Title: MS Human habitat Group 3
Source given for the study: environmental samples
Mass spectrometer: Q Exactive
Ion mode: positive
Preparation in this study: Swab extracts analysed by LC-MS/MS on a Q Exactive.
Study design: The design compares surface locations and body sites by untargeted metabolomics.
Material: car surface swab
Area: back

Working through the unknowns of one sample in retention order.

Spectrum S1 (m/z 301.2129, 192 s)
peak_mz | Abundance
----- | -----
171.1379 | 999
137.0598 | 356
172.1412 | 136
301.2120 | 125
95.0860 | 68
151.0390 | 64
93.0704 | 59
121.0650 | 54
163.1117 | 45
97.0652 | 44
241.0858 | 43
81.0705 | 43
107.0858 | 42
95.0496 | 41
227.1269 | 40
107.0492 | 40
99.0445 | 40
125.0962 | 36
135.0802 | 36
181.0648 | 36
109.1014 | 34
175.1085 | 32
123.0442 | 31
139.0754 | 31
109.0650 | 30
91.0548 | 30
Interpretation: Small ions: 121.0650 C8H9O+, 95.0860 C7H11+, 93.0704 C7H9+. Candidate ion formulas, none certain: C15H29N2O4+ (83% of fragment height); C18H30NaO2+ (78% of fragment height).

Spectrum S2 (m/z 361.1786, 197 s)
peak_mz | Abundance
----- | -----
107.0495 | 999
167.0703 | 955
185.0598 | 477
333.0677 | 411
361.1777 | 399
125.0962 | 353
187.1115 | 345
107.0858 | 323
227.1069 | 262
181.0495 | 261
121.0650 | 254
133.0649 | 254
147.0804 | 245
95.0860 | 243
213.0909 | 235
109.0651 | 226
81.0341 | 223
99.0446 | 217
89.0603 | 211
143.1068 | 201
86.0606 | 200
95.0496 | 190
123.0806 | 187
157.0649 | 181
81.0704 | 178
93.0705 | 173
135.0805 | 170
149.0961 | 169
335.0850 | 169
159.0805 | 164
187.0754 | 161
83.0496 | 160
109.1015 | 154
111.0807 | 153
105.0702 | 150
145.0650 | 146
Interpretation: Small ions: 149.0961 C10H13O+, 143.1068 C8H15O2+, 125.0962 C8H13O+, 123.0806 C8H11O+, 121.0650 C8H9O+, 111.0807 C7H11O+, 109.1015 C8H13+, 109.0651 C7H9O+, 107.0858 C8H11+, 107.0495 C7H7O+, 105.0702 C8H9+, 99.0446 C5H7O2+, 95.0860 C7H11+, 95.0496 C6H7O+, 93.0705 C7H9+, 89.0603 C4H9O2+, 86.0606 C4H8NO+, 83.0496 C5H7O+, 81.0704 C6H9+, 81.0341 C5H5O+. Candidate ion formulas, none certain: C16H29N2O5S+ (94% of fragment height).

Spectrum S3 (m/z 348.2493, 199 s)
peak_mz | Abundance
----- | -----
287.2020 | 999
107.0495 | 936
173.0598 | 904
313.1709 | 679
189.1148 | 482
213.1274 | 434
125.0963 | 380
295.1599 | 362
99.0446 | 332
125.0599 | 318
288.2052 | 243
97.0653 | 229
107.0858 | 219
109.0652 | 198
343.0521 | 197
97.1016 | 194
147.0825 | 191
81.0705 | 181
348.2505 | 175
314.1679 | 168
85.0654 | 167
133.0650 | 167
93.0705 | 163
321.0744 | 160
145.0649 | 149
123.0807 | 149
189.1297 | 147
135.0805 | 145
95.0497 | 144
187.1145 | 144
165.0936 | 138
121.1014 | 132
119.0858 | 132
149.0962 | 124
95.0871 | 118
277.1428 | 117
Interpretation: Small ions: 125.0963 C8H13O+, 125.0599 C7H9O2+, 123.0807 C8H11O+, 121.1014 C9H13+, 119.0858 C9H11+, 109.0652 C7H9O+, 107.0858 C8H11+, 107.0495 C7H7O+, 99.0446 C5H7O2+, 97.1016 C7H13+, 97.0653 C6H9O+, 95.0497 C6H7O+, 93.0705 C7H9+, 85.0654 C5H9O+, 81.0705 C6H9+.

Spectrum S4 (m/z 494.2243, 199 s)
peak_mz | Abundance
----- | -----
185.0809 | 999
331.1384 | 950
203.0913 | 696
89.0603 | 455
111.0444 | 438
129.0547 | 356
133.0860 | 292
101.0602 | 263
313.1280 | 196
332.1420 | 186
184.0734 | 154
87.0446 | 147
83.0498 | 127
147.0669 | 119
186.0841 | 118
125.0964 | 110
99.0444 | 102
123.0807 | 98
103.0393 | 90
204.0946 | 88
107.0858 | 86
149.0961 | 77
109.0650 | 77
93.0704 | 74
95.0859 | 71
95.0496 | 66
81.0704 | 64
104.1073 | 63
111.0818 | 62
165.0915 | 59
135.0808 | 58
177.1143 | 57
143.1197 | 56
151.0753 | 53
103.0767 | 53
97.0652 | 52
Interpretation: Tentatively O=C(O)CCCCC(=O)OCC(COC(=O)CCCCC(=O)O)OC(=O)CCCCC(=O)O (C21H32O12, [M+NH4]+).
Fragment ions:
- 331.1384 C15H23O8+
- 313.1280 C15H21O7+
- 203.0913 C9H15O5+
- 185.0809 C9H13O4+
- 184.0734 C9H12O4+•
- 165.0915 C10H13O2+
- 151.0753 C9H11O2+
- 149.0961 C10H13O+
- 129.0547 C6H9O3+
- 125.0964 C8H13O+
- 123.0807 C8H11O+
- 111.0444 C6H7O2+
- 109.0650 C7H9O+
- 107.0858 C8H11+
- 103.0393 C4H7O3+
- 101.0602 C5H9O2+
- 99.0444 C5H7O2+
- 97.0652 C6H9O+
- 95.0859 C7H11+
- 95.0496 C6H7O+
- 93.0704 C7H9+
- 89.0603 C4H9O2+
- 87.0446 C4H7O2+
- 83.0498 C5H7O+
- 81.0704 C6H9+
Structure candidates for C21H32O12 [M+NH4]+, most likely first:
- 66% O=C(O)CCCCC(=O)OCC(COC(=O)CCCCC(=O)O)OC(=O)CCCCC(=O)O
- 34% not listed

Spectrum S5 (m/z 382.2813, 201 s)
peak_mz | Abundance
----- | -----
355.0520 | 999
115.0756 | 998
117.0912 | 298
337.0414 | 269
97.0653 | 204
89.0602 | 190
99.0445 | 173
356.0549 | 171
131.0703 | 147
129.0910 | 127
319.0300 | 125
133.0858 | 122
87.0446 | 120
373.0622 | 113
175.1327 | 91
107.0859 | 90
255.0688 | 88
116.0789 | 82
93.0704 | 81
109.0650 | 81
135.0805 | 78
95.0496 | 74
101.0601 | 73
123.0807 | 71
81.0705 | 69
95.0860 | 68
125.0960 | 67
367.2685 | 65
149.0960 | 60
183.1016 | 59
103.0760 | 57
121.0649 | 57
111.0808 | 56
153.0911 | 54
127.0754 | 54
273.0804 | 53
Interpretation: C18H40NO7+; most likely C18H36O7 as [M+NH4]+. No structure assigned. This scan alone may not settle the call.
Fragment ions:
- 183.1016 C10H15O3+
- 175.1327 C9H19O3+
- 153.0911 C9H13O2+
- 149.0960 C10H13O+
- 131.0703 C6H11O3+
- 129.0910 C7H13O2+
- 127.0754 C7H11O2+
- 125.0960 C8H13O+
- 123.0807 C8H11O+
- 121.0649 C8H9O+
- 117.0912 C6H13O2+
- 115.0756 C6H11O2+
- 111.0808 C7H11O+
- 109.0650 C7H9O+
- 107.0859 C8H11+
- 103.0760 C5H11O2+
- 101.0601 C5H9O2+
- 99.0445 C5H7O2+
- 97.0653 C6H9O+
- 95.0860 C7H11+
- 95.0496 C6H7O+
- 93.0704 C7H9+
- 89.0602 C4H9O2+
- 87.0446 C4H7O2+
- 81.0705 C6H9+

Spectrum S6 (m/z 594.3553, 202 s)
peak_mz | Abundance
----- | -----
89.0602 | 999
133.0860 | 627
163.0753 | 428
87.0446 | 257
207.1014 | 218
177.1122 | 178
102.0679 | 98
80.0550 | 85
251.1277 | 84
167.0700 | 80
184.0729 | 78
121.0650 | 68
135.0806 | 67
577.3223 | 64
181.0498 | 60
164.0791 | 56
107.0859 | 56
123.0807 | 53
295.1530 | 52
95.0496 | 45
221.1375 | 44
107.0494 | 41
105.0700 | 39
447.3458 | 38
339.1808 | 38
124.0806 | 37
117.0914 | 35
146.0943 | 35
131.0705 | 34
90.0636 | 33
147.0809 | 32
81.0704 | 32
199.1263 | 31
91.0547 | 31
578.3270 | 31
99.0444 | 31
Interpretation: Small ions: 123.0807 C8H11O+, 121.0650 C8H9O+, 107.0859 C8H11+, 89.0602 C4H9O2+, 87.0446 C4H7O2+.

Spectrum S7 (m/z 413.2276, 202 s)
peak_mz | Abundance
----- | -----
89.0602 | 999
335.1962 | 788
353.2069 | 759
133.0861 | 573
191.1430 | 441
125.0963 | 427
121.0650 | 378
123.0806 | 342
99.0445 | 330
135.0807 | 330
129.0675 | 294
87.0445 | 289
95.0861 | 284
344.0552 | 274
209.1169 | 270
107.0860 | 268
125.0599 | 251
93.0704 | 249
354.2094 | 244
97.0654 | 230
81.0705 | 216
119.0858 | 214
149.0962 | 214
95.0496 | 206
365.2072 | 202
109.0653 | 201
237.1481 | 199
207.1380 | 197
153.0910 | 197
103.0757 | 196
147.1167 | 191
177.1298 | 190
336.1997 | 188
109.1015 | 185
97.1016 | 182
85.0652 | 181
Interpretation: Mass differences fit C2H4O2 to 353.2069. Small ions: 149.0962 C10H13O+, 147.1167 C11H15+, 125.0963 C8H13O+, 125.0599 C7H9O2+, 123.0806 C8H11O+, 121.0650 C8H9O+, 119.0858 C9H11+, 109.1015 C8H13+, 109.0653 C7H9O+, 107.0860 C8H11+, 103.0757 C5H11O2+, 99.0445 C5H7O2+, 97.1016 C7H13+, 97.0654 C6H9O+, 95.0861 C7H11+, 95.0496 C6H7O+, 93.0704 C7H9+, 89.0602 C4H9O2+, 87.0445 C4H7O2+, 85.0652 C5H9O+, 81.0705 C6H9+. Candidate ion formulas, none certain: C20H33N2O7+ (87% of fragment height).

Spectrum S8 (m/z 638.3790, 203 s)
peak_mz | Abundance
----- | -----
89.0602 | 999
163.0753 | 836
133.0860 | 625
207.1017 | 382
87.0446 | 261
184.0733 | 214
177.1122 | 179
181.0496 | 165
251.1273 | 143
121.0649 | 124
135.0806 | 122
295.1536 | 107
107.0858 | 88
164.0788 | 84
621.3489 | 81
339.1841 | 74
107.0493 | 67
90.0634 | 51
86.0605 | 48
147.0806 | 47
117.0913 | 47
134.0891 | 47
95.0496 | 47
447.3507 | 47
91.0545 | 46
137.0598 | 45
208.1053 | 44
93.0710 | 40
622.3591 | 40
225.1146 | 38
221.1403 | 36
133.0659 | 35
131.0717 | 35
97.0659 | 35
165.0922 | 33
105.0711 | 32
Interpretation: Small ions: 121.0649 C8H9O+, 107.0858 C8H11+, 107.0493 C7H7O+, 89.0602 C4H9O2+, 87.0446 C4H7O2+.

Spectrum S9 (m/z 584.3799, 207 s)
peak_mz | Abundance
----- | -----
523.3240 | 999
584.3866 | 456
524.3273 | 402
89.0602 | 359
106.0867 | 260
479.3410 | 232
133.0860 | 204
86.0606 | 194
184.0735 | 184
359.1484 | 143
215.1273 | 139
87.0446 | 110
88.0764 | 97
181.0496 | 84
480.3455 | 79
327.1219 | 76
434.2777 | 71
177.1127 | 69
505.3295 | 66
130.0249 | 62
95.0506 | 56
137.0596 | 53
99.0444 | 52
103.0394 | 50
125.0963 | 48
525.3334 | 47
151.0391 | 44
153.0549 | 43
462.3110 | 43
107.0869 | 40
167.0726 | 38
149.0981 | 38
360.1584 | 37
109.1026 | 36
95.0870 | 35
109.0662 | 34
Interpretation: Small ions: 106.0867 C4H12NO2+, 99.0444 C5H7O2+, 89.0602 C4H9O2+, 88.0764 C4H10NO+, 87.0446 C4H7O2+, 86.0606 C4H8NO+.

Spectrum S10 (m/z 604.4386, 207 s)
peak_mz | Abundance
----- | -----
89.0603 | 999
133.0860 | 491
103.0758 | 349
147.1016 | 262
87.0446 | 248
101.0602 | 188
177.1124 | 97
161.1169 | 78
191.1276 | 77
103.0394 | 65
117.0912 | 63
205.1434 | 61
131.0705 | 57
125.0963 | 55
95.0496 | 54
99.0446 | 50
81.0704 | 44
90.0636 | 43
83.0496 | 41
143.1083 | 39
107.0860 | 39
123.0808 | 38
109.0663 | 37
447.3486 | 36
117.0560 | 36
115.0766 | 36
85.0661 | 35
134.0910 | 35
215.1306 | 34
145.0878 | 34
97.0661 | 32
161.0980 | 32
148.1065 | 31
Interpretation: Best ion formula, uncertain: C32H62NO9+. The call may need more than this one scan.
Fragment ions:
- 205.1434 C10H21O4+
- 191.1276 C9H19O4+
- 161.1169 C8H17O3+
- 147.1016 C7H15O3+
- 131.0705 C6H11O3+
- 125.0963 C8H13O+
- 117.0912 C6H13O2+
- 103.0758 C5H11O2+
- 103.0394 C4H7O3+
- 101.0602 C5H9O2+
- 99.0446 C5H7O2+
- 95.0496 C6H7O+
- 87.0446 C4H7O2+
- 83.0496 C5H7O+
- 81.0704 C6H9+

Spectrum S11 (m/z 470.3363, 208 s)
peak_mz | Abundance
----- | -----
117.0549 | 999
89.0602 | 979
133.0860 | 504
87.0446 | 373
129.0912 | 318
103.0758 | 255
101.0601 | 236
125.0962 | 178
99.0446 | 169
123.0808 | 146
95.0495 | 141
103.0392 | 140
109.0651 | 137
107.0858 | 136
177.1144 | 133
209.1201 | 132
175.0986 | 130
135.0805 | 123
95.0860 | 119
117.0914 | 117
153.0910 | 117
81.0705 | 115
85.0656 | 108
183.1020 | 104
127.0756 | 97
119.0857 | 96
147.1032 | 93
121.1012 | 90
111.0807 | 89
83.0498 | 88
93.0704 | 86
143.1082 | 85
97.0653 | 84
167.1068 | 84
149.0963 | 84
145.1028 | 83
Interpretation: Small ions: 149.0963 C10H13O+, 129.0912 C7H13O2+, 127.0756 C7H11O2+, 125.0962 C8H13O+, 123.0808 C8H11O+, 121.1012 C9H13+, 119.0857 C9H11+, 117.0914 C6H13O2+, 117.0549 C5H9O3+, 111.0807 C7H11O+, 109.0651 C7H9O+, 107.0858 C8H11+, 103.0758 C5H11O2+, 103.0392 C4H7O3+, 101.0601 C5H9O2+, 99.0446 C5H7O2+, 97.0653 C6H9O+, 95.0860 C7H11+, 95.0495 C6H7O+, 93.0704 C7H9+, 89.0602 C4H9O2+, 87.0446 C4H7O2+, 83.0498 C5H7O+, 81.0705 C6H9+.

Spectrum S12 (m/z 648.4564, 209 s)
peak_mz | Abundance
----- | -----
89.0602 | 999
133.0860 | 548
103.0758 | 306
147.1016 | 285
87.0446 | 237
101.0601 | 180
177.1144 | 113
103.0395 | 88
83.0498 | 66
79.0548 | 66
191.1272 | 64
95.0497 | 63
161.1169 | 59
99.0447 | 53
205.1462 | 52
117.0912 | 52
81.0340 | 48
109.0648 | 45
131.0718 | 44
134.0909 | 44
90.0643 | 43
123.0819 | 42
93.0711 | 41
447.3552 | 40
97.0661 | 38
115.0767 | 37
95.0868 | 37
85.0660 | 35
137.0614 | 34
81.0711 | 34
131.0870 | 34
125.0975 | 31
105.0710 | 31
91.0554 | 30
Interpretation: C30H66NO13+; most likely C30H62O13 as [M+NH4]+. No structure assigned. Likely class: Organooxygen compounds.
Fragment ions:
- 191.1272 C9H19O4+
- 161.1169 C8H17O3+
- 147.1016 C7H15O3+
- 117.0912 C6H13O2+
- 109.0648 C7H9O+
- 103.0758 C5H11O2+
- 103.0395 C4H7O3+
- 101.0601 C5H9O2+
- 99.0447 C5H7O2+
- 95.0497 C6H7O+
- 89.0602 C4H9O2+
- 87.0446 C4H7O2+
- 83.0498 C5H7O+
- 81.0340 C5H5O+
- 79.0548 C6H7+

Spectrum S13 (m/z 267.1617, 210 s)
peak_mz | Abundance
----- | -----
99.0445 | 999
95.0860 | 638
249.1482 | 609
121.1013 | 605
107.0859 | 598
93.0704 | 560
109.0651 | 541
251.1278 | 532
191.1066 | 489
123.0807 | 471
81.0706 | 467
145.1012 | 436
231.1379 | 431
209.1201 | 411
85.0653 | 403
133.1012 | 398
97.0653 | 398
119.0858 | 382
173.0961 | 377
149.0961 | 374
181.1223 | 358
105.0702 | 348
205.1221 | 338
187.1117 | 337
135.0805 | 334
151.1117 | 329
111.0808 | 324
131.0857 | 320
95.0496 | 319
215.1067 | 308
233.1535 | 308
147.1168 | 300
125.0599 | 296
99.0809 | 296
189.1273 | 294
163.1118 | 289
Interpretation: Small ions: 147.1168 C11H15+, 145.1012 C11H13+, 131.0857 C10H11+, 121.1013 C9H13+, 119.0858 C9H11+, 107.0859 C8H11+, 105.0702 C8H9+, 95.0860 C7H11+, 93.0704 C7H9+, 81.0706 C6H9+.

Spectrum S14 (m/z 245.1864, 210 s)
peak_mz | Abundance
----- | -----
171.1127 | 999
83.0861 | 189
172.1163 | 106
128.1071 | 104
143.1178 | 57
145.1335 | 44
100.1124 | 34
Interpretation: Candidate ion formulas, none certain: C12H25N2O3+ (80% of fragment height). Top candidate: [M+H]+ of C12H24N2O3. If C12H25N2O3+: assigned ions: 171.1127 C8H15N2O2+, 145.1335 C7H17N2O+, 143.1178 C7H15N2O+, 128.1071 C7H14NO+, 83.0861 C6H11+.

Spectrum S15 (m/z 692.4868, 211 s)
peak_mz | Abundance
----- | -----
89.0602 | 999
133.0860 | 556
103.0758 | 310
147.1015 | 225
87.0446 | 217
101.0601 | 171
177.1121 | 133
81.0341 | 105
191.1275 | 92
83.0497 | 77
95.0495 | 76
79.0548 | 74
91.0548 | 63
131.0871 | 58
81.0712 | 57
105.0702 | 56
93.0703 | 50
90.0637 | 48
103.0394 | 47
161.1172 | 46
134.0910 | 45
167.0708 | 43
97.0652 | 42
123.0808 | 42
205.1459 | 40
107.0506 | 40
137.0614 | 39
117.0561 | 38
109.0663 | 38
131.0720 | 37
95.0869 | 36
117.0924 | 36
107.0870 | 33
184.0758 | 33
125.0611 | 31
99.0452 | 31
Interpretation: Candidate ion formulas, none certain: C36H71NO9P+ (90% of fragment height). Top candidate: [M+H]+ of C36H70NO9P. If C36H71NO9P+: fragment formulas: 191.1275 C9H19O4+, 167.0708 C9H11O3+, 161.1172 C8H17O3+, 147.1015 C7H15O3+, 123.0808 C8H11O+, 105.0702 C8H9+, 103.0758 C5H11O2+, 103.0394 C4H7O3+, 101.0601 C5H9O2+, 97.0652 C6H9O+, 95.0495 C6H7O+, 93.0703 C7H9+, 91.0548 C7H7+, 87.0446 C4H7O2+, 83.0497 C5H7O+, 81.0341 C5H5O+, 79.0548 C6H7+.

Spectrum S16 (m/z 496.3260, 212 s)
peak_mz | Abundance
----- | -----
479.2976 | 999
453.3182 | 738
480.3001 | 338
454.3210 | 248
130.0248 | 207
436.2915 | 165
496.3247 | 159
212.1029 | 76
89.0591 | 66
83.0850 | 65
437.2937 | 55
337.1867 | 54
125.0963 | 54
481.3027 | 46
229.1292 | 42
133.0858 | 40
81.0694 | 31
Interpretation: Small ions: 125.0963 C8H13O+, 83.0850 C6H11+.
